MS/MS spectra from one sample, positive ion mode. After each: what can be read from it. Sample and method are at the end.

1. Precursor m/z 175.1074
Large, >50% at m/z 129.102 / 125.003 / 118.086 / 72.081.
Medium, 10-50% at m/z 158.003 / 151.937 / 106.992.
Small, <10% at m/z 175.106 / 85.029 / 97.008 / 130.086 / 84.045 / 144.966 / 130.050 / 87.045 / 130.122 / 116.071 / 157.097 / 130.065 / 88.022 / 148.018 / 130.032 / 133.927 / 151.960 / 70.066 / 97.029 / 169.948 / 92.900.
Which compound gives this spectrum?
[M+H]+ of C7H14N2O3; a weak lead is Gly-Val, CC(C)C(NC(=O)CN)C(=O)O or something close to it. Likely class: Carboxylic acids and derivatives. Estimated probability 0.51. Observed at 237 s.
Ranked candidates for C7H14N2O3 [M+H]+: Gly-Val, CC(C)C(NC(=O)CN)C(=O)O: 0.47 | Glycylnorvaline, CCCC(NC(=O)CN)C(=O)O: 0.07 | none of these: 0.46
Fragment ions: 72.081: C4H10N+ | 84.045: C4H6NO+ (C3H9NO2 lost) | 85.029: C4H5O2+ (C3H10N2O lost) | 87.045: C4H7O2+ (C3H8N2O lost) | 116.071: C5H10NO2+ (C2H5NO lost) | 118.086: C5H12NO2+ (C2H3NO lost) | 129.102: C6H13N2O+ (CH2O2 lost) | 130.050: C5H8NO3+ (C2H7N lost) | 130.086: C6H12NO2+ (CH3NO lost) | 157.097: C7H13N2O2+ (H2O lost) | 175.106: C7H15N2O3+ (precursor)

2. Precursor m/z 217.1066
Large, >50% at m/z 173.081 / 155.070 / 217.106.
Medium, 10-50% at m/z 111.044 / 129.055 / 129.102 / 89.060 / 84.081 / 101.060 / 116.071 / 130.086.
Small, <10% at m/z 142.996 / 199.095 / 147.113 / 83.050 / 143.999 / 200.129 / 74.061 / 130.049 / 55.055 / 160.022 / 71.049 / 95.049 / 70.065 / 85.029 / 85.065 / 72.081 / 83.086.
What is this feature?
Low-mass fragments fit 173.081 C8H13O4+, 155.070 C8H11O3+, 147.113 C6H15N2O2+, 129.055 C6H9O3+, 111.044 C6H7O2+, 101.060 C5H9O2+, 89.060 C4H9O2+, 84.081 C5H10N+. Often a marker: 89.060 (polyethylene glycol unit), 84.081 (lysine or pipecolate immonium); isomers are possible. Observed at 236 s.

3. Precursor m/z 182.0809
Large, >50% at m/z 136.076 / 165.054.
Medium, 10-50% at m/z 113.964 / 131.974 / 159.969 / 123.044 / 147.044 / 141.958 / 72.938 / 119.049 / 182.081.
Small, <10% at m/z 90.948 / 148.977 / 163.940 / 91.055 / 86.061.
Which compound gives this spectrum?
[M+H]+ of C9H11NO3; probably Tyrosine, NC(Cc1ccc(O)cc1)C(=O)O or a near isomer. Likely class: Carboxylic acids and derivatives. Estimated probability 0.89. Observed at 246 s.
Ranked candidates for C9H11NO3 [M+H]+: Tyrosine, NC(Cc1ccc(O)cc1)C(=O)O: 0.47 | none of these: 0.53
Fragment ions: 119.049: C8H7O+ (CH5NO2 lost) | 123.044: C7H7O2+ (C2H5NO lost) | 136.076: C8H10NO+ (CH2O2 lost) | 147.044: C9H7O2+ (H2O + NH3 lost) | 165.054: C9H9O3+ (NH3 lost) | 182.081: C9H12NO3+ (precursor)

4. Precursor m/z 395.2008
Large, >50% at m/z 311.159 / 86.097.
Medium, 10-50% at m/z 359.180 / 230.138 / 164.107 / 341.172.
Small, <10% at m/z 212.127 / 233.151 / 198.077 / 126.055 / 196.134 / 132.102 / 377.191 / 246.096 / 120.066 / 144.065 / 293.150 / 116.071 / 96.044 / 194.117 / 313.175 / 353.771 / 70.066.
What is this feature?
Losses from the precursor: 2 H2O to 359.180. Tentative formulas, best first: C16H31N2O9+ 0.74. Top candidate: [M+H]+ of C16H30N2O9. Assuming C16H31N2O9+: main product ions: 377.191 C16H29N2O8+, 359.180 C16H27N2O7+, 313.175 C15H25N2O5+, 311.159 C15H23N2O5+, 293.150 C15H21N2O4+, 246.096 C10H16NO6+, 230.138 C11H20NO4+, 212.127 C11H18NO3+, 198.077 C9H12NO4+, 194.117 C11H16NO2+, 164.107 C10H14NO+, 144.065 C6H10NO3+, 132.102 C6H14NO2+, 126.055 C6H8NO2+, 120.066 C4H10NO3+, 116.071 C5H10NO2+, 96.044 C5H6NO+, 86.097 C5H12N+, 70.066 C4H8N+. Observed at 237 s.

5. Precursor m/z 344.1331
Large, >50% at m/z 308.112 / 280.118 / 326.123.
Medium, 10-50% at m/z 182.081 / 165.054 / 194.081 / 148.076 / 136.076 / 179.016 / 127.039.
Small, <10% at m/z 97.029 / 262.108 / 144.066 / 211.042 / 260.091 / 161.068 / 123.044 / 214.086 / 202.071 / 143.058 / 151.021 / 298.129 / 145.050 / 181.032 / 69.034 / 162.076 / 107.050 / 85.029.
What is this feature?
[M+H]+ of C15H21NO8; probably N-Fructosyl tyrosine, O=C(O)C(Cc1ccc(O)cc1)NCC1(O)OC(CO)C(O)C1O or a near isomer. Likely class: Carboxylic acids and derivatives. Estimated probability 0.85. Observed at 240 s.
Ranked candidates for C15H21NO8 [M+H]+: N-Fructosyl tyrosine, O=C(O)C(Cc1ccc(O)cc1)NCC1(O)OC(CO)C(O)C1O: 0.13 | N-(1-deoxy-fructopyranos-1-yl)-tyrosine betaine, O=C(O)C(Cc1ccc(O)cc1)NCC1(O)OCC(O)C(O)C1O: 0.13 | O=C(O)C(Cc1ccc(O)cc1)NCC(=O)C(O)C(O)C(O)CO: 0.03 | none of these: 0.71
Fragment ions: 97.029: C5H5O2+ | 123.044: C7H7O2+ | 127.039: C6H7O3+ | 136.076: C8H10NO+ | 144.066: C6H10NO3+ | 148.076: C9H10NO+ | 165.054: C9H9O3+ | 182.081: C9H12NO3+ | 194.081: C10H12NO3+ | 202.071: C8H12NO5+ | 214.086: C13H12NO2+ | 260.091: C14H14NO4+ (CH8O4 lost) | 262.108: C14H16NO4+ (CH6O4 lost) | 280.118: C14H18NO5+ (CH2O2 + H2O lost) | 308.112: C15H18NO6+ (2 H2O lost) | 326.123: C15H20NO7+ (H2O lost)

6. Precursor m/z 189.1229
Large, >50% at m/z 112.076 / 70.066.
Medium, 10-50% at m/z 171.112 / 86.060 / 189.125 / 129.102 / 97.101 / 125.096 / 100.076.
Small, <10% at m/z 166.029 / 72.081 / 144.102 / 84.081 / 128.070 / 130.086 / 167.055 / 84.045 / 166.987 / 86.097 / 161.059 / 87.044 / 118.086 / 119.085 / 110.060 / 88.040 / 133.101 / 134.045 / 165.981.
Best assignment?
Ion C8H17N2O3+, likely [M+H]+ of C8H16N2O3; structure open. Likely class: Carboxylic acids and derivatives. Estimated probability 0.78. Observed at 244 s.
Fragment ions: 70.066: C4H8N+ | 72.081: C4H10N+ | 84.045: C4H6NO+ | 84.081: C5H10N+ | 86.060: C4H8NO+ | 86.097: C5H12N+ | 87.044: C4H7O2+ | 97.101: C7H13+ (CH4N2O3 lost) | 100.076: C5H10NO+ (C3H7NO2 lost) | 112.076: C6H10NO+ (C2H7NO2 lost) | 118.086: C5H12NO2+ (C3H5NO lost) | 128.070: C6H10NO2+ (C2H7NO lost) | 129.102: C6H13N2O+ (C2H4O2 lost) | 130.086: C6H12NO2+ (C2H5NO lost) | 144.102: C7H14NO2+ (CH3NO lost) | 171.112: C8H15N2O2+ (H2O lost) | 189.125: C8H17N2O3+ (precursor)

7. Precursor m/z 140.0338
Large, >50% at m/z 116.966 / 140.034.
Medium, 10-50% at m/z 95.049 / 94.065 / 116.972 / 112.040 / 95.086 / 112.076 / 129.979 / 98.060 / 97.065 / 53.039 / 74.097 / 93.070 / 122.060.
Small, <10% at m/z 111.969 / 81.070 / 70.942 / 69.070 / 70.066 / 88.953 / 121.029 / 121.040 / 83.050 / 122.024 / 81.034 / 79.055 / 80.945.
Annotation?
Ion C6H6NO3+, likely [M+H]+ of C6H5NO3; structure open. Observed at 249 s.

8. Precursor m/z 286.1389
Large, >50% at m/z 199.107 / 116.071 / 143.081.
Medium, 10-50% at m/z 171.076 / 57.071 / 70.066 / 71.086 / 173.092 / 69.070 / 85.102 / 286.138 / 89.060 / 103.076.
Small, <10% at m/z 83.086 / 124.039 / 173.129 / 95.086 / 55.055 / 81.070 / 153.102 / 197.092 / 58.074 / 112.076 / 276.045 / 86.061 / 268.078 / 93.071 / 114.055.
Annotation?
Ion C12H20N3O5+, likely [M+H]+ of C12H19N3O5; structure open. Estimated probability 0.81. Observed at 244 s.
Ranked candidates: CC=C(NC(=O)C(N)CO)C(=O)N1CCCC1C(=O)O as [M+H]+ (in silico): 0.06 | Ser-Thr-Pro, CC(O)C(NC(=O)C(N)CO)C(=O)N1CCCC1C(=O)O as [M+H-H2O]+: 0.06 | none of these: 0.88
Fragment ions: 55.055: C4H7+ | 57.071: C4H9+ | 69.070: C5H9+ | 70.066: C4H8N+ | 71.086: C5H11+ | 81.070: C6H9+ | 83.086: C6H11+ | 85.102: C6H13+ | 89.060: C4H9O2+ | 95.086: C7H11+ | 103.076: C5H11O2+ | 116.071: C5H10NO2+ | 124.039: C6H6NO2+ | 143.081: C6H11N2O2+ | 153.102: C8H13N2O+ | 171.076: C7H11N2O3+ | 173.092: C7H13N2O3+ | 173.129: C8H17N2O2+ | 197.092: C9H13N2O3+ (C3H7NO2 lost) | 199.107: C9H15N2O3+ (C3H5NO2 lost) | 286.138: C12H20N3O5+ (precursor)

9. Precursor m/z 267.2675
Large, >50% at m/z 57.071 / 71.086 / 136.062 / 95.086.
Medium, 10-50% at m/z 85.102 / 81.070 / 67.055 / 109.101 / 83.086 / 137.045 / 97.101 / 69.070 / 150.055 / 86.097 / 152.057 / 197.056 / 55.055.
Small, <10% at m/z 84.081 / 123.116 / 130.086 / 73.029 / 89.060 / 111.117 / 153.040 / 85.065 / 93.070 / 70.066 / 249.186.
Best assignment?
Low-mass fragments fit 123.116 C9H15+, 109.101 C8H13+, 97.101 C7H13+, 95.086 C7H11+, 85.102 C6H13+, 83.086 C6H11+. Observed at 246 s.

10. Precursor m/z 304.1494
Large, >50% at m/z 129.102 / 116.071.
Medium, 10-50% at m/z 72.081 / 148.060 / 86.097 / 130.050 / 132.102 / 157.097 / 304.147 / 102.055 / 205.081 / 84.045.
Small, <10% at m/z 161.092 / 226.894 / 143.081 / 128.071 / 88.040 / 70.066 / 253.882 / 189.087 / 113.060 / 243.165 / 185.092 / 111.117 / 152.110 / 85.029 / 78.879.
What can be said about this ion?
[M+H]+ of C12H21N3O6; a weak lead is Val-Gly-Glu, CC(C)C(N)C(=O)NCC(=O)NC(CCC(=O)O)C(=O)O or something close to it. Estimated probability 0.51. Observed at 250 s.
Ranked candidates for C12H21N3O6 [M+H]+: Val-Gly-Glu, CC(C)C(N)C(=O)NCC(=O)NC(CCC(=O)O)C(=O)O: 0.43 | Gly-Val-Glu, CC(C)C(NC(=O)CN)C(=O)NC(CCC(=O)O)C(=O)O: 0.03 | none of these: 0.54
Fragment ions: 70.066: C4H8N+ | 72.081: C4H10N+ | 84.045: C4H6NO+ | 86.097: C5H12N+ | 88.040: C3H6NO2+ | 102.055: C4H8NO2+ | 116.071: C5H10NO2+ | 128.071: C6H10NO2+ | 129.102: C6H13N2O+ | 130.050: C5H8NO3+ | 132.102: C6H14NO2+ | 143.081: C6H11N2O2+ | 148.060: C5H10NO4+ | 157.097: C7H13N2O2+ | 161.092: C6H13N2O3+ | 189.087: C7H13N2O4+ | 205.081: C7H13N2O5+ (C5H9NO lost) | 304.147: C12H22N3O6+ (precursor)

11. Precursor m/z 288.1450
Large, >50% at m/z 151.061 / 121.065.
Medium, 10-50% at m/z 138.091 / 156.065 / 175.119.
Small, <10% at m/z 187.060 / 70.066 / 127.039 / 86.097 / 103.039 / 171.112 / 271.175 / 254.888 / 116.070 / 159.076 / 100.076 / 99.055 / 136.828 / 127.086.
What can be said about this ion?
Tentative formulas, best first: C14H18N5O2+ 0.55. Top candidate: [M+H]+ of C14H17N5O2. Assuming C14H18N5O2+: main product ions: 151.061 C6H7N4O+, 138.091 C8H12NO+, 121.065 C8H9O+, 86.097 C5H12N+, 70.066 C4H8N+. Observed at 237 s.

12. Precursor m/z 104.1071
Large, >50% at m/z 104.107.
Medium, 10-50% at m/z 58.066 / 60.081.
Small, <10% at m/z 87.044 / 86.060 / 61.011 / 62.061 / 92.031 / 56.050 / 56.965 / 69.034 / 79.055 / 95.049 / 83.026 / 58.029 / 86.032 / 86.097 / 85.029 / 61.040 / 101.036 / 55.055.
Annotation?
Ion formula probably C5H14NO+. This spectrum alone may not be enough to confirm it. Estimated probability 0.77. Observed at 240 s.
Fragment ions: 56.050: C3H6N+ (C2H8O lost) | 58.066: C3H8N+ (C2H6O lost) | 60.081: C3H10N+ (C2H4O lost) | 62.061: C2H8NO+ (C3H6 lost) | 104.107: C5H14NO+ (precursor)

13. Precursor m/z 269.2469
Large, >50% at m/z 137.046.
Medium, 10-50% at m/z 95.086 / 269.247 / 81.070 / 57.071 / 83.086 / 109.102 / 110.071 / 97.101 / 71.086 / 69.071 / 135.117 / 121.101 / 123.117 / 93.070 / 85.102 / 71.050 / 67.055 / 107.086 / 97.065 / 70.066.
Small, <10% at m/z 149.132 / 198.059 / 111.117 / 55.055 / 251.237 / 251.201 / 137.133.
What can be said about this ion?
Low-mass fragments fit 137.133 C10H17+, 123.117 C9H15+, 111.117 C8H15+, 110.071 C5H8N3+, 97.101 C7H13+, 97.065 C6H9O+, 95.086 C7H11+, 85.102 C6H13+, 83.086 C6H11+, 81.070 C6H9+. Often a marker: 110.071 (histidine immonium); isomers are possible. Observed at 243 s.

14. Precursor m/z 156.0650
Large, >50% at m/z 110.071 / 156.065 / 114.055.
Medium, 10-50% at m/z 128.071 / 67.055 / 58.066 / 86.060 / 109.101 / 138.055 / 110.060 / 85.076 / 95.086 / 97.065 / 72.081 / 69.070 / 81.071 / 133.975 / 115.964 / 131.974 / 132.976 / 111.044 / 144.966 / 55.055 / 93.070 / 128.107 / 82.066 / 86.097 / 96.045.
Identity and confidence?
Ion formula probably C7H10NO3+. Estimated probability 0.68. Observed at 248 s.
Fragment ions: 55.055: C4H7+ | 58.066: C3H8N+ (C4H2O3 lost) | 67.055: C5H7+ (C2H3NO3 lost) | 69.070: C5H9+ (C2HNO3 lost) | 72.081: C4H10N+ (C3O3 lost) | 81.071: C6H9+ (CHNO3 lost) | 82.066: C5H8N+ (C2H2O3 lost) | 86.060: C4H8NO+ (C3H2O2 lost) | 96.045: C5H6NO+ (C2H4O2 lost) | 97.065: C6H9O+ (CHNO2 lost) | 110.060: C6H8NO+ (CH2O2 lost) | 111.044: C6H7O2+ (CH3NO lost) | 114.055: C5H8NO2+ (C2H2O lost) | 128.071: C6H10NO2+ (CO lost) | 138.055: C7H8NO2+ (H2O lost) | 156.065: C7H10NO3+ (precursor)

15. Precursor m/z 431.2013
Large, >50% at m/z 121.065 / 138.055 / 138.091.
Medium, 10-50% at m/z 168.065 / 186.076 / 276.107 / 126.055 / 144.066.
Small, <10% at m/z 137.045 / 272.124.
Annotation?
Tentative formulas, best first: C19H31N2O9+ 0.79. Assuming C19H31N2O9+: assigned ions: 276.107 C11H18NO7+, 186.076 C8H12NO4+, 168.065 C8H10NO3+, 144.066 C6H10NO3+, 138.091 C8H12NO+, 138.055 C7H8NO2+, 126.055 C6H8NO2+, 121.065 C8H9O+. Observed at 238 s.

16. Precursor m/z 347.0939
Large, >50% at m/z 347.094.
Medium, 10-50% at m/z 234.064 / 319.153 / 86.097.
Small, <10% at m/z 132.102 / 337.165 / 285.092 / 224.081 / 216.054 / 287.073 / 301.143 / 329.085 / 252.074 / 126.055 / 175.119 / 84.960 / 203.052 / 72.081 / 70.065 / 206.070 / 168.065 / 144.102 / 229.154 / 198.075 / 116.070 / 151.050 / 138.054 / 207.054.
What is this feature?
Losses from the precursor: H2O to 329.085, C2H4O2 to 287.073. Low-mass fragments fit 168.065 C8H10NO3+, 144.102 C7H14NO2+, 132.102 C6H14NO2+, 126.055 C6H8NO2+, 116.070 C5H10NO2+, 86.097 C5H12N+, 70.065 C4H8N+. Often a marker: 86.097 (leucine or isoleucine immonium); isomers are possible. Observed at 249 s.

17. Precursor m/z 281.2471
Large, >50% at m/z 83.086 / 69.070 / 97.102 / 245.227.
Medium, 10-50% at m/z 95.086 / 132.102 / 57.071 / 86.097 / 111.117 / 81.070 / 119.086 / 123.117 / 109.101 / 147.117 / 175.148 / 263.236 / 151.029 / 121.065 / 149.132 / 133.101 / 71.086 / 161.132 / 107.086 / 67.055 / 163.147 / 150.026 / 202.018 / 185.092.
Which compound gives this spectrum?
Losses from the precursor: H2O to 263.236, 2 H2O to 245.227. Low-mass fragments fit 149.132 C11H17+, 123.117 C9H15+, 111.117 C8H15+, 109.101 C8H13+, 107.086 C8H11+, 97.102 C7H13+, 95.086 C7H11+, 83.086 C6H11+, 81.070 C6H9+. Observed at 251 s.

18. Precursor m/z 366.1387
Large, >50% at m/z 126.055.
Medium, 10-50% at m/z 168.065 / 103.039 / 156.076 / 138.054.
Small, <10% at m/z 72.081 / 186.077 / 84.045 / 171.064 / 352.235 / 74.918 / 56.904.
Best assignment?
Ion C14H24NO10+, likely [M+H]+ of C14H23NO10; structure open. Estimated probability 0.85. Observed at 239 s.
Fragment ions: 72.081: C4H10N+ | 84.045: C4H6NO+ | 103.039: C4H7O3+ | 126.055: C6H8NO2+ | 138.054: C7H8NO2+ | 168.065: C8H10NO3+ | 186.077: C8H12NO4+

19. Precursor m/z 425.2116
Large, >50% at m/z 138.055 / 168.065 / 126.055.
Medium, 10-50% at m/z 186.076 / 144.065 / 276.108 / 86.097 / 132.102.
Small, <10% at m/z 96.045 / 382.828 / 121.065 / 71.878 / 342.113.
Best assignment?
Low-mass fragments fit 168.065 C8H10NO3+, 144.065 C6H10NO3+, 138.055 C7H8NO2+, 132.102 C6H14NO2+, 126.055 C6H8NO2+, 121.065 C8H9O+, 96.045 C5H6NO+, 86.097 C5H12N+. Observed at 246 s.

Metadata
Source: Mus musculus
Treatment: high-fat diet
Title: The effect of Hyperoside in High-fat Fed mus on Metabolism
Tags: hyperin, intestinal flora, transcriptomics, metabolomics
